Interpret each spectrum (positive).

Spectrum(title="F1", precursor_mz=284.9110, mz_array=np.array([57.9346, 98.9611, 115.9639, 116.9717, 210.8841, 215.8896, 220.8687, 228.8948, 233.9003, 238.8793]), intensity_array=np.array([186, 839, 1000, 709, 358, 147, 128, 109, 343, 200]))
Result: Likely inorganic or metal-containing ion. It comes off at 863 s.

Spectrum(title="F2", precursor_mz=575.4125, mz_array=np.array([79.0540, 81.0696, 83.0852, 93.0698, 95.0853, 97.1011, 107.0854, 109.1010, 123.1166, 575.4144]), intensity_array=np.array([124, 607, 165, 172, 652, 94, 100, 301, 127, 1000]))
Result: Best ion formula, uncertain: C29H60NaO9+. Another ion of the same compound would help confirm this. It comes off at 864 s.
Fragment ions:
- 575.4144 = precursor
- 123.1166 = C9H15+
- 109.1010 = C8H13+
- 107.0854 = C8H11+
- 97.1011 = C7H13+
- 95.0853 = C7H11+
- 93.0698 = C7H9+
- 83.0852 = C6H11+
- 81.0696 = C6H9+
- 79.0540 = C6H7+

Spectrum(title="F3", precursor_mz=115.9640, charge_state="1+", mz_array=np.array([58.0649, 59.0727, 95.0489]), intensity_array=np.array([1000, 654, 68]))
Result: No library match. No confident formula. It comes off at 865 s.

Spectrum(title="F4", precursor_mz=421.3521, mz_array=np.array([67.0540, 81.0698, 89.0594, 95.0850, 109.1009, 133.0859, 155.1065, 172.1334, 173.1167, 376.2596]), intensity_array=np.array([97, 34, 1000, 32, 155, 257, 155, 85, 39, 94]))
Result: Ion C23H49O6+, likely [M+H]+ of C23H48O6; structure open. It comes off at 868 s.
Structure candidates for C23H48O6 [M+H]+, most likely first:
- 0.24 2-[2-[2-[2-(2-tridecoxyethoxy)ethoxy]ethoxy]ethoxy]ethanol, CCCCCCCCCCCCCOCCOCCOCCOCCOCCO
- 0.76 not listed
Fragment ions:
- 155.1065 = C9H15O2+
- 109.1009 = C8H13+
- 67.0540 = C5H7+

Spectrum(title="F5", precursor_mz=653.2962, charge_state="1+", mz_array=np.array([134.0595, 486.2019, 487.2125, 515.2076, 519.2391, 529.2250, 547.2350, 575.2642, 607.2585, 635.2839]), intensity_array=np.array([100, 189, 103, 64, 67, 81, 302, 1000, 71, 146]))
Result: Best ion formula, uncertain: C37H41N4O7+. Another ion of the same compound would help confirm this. It comes off at 870 s.
Fragment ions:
- 635.2839 = C37H39N4O6+ (loss of H2O)
- 575.2642 = C35H35N4O4+ (loss of C2H6O3)
- 547.2350 = C35H33NO5+•
- 519.2391 = C32H31N4O3+ (loss of C5H10O4)
- 487.2125 = C31H27N4O2+ (loss of C6H14O5)
- 486.2019 = C28H28N3O5+ (loss of C9H13NO2)
- 134.0595 = C8H8NO+

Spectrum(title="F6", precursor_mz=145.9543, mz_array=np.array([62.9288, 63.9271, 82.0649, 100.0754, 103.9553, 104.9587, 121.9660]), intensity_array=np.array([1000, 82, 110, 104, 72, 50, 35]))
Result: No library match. No confident formula. It comes off at 870 s.

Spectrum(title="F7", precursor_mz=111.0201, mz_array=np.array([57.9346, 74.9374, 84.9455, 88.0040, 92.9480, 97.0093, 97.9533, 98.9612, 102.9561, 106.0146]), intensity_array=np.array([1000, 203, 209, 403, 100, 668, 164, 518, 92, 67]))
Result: Likely inorganic or metal-containing ion. It comes off at 871 s.

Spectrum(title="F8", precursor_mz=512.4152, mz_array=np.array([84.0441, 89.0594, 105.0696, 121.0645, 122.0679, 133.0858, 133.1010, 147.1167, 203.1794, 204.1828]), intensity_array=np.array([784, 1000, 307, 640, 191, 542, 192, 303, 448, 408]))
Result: Best ion formula, uncertain: C26H58NO8+. It comes off at 871 s.
Fragment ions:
- 203.1794 = C15H23+
- 147.1167 = C11H15+
- 133.1010 = C10H13+
- 133.0858 = C6H13O3+
- 121.0645 = C8H9O+
- 105.0696 = C8H9+
- 89.0594 = C4H9O2+

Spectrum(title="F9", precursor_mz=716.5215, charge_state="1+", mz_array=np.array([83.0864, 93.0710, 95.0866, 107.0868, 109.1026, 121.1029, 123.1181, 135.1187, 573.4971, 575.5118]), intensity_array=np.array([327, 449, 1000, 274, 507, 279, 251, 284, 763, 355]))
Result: Best ion formula, uncertain: C39H75NO8P+. It comes off at 876 s.

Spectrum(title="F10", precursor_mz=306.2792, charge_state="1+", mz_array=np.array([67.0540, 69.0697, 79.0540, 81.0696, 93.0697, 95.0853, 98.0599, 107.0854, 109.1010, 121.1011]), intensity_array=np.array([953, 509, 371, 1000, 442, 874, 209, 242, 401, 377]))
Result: A weak lead: NAE 18:2, C20H37NO2, [M+H-H2O]+. It comes off at 877 s.
Fragment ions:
- 121.1011 = C9H13+ (loss of C11H23NO)
- 109.1010 = C8H13+ (loss of C12H23NO)
- 107.0854 = C8H11+ (loss of C12H25NO)
- 98.0599 = C5H8NO+
- 95.0853 = C7H11+
- 93.0697 = C7H9+
- 81.0696 = C6H9+
- 79.0540 = C6H7+
- 69.0697 = C5H9+
- 67.0540 = C5H7+

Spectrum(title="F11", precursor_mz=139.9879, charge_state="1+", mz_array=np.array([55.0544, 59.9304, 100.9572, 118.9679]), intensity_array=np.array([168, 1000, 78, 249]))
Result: Likely inorganic or metal-containing ion. A better scan would help confirm this. It comes off at 879 s.

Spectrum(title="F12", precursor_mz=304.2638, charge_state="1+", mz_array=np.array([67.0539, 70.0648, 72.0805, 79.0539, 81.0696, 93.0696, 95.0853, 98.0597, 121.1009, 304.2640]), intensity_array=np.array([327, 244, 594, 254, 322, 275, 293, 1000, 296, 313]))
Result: A weak lead: FA 16:3 amide of pyrrolidine, C20H33NO, [M+H]+. It comes off at 880 s.
Fragment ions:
- 304.2640 = precursor
- 121.1009 = C9H13+ (loss of C11H21NO)
- 98.0597 = C5H8NO+
- 95.0853 = C7H11+
- 93.0696 = C7H9+
- 81.0696 = C6H9+
- 79.0539 = C6H7+
- 72.0805 = C4H10N+
- 70.0648 = C4H8N+
- 67.0539 = C5H7+

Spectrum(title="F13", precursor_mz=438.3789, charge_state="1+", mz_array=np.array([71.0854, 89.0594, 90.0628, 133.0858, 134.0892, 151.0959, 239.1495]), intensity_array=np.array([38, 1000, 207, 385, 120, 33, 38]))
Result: Ion C23H52NO6+, likely [M+NH4]+ of C23H48O6; structure open. It comes off at 881 s.
Structure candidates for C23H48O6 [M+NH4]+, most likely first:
- 0.10 2-[2-[2-[2-(2-tridecoxyethoxy)ethoxy]ethoxy]ethoxy]ethanol, CCCCCCCCCCCCCOCCOCCOCCOCCOCCO
- 0.07 CCCCCCCCCCCC(C)OCCOCCOCCOCCOCCO (in silico)
- 0.83 not listed

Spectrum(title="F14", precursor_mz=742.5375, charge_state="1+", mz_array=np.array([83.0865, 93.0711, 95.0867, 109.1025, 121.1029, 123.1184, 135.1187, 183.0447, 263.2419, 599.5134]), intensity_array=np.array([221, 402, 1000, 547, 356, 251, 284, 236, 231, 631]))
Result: Composition C41H77NO8P+; not identified further. It comes off at 886 s.

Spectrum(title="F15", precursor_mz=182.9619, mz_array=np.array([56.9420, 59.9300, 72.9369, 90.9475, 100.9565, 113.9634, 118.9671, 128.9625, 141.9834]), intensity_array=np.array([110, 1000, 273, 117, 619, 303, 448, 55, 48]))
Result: Likely inorganic or metal-containing ion. It comes off at 886 s.

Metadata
Source: Piper
Acquired on: Orbitrap ID-X
Preparation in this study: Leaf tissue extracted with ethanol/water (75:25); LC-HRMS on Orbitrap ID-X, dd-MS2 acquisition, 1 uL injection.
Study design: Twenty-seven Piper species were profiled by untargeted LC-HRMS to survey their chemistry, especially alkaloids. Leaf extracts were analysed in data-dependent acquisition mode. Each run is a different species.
Extract: ethanol/water 75:25
Method: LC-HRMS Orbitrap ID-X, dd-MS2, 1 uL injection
Material: leaf
Dataset: Piper Plants LC-HRMS Screening
MassIVE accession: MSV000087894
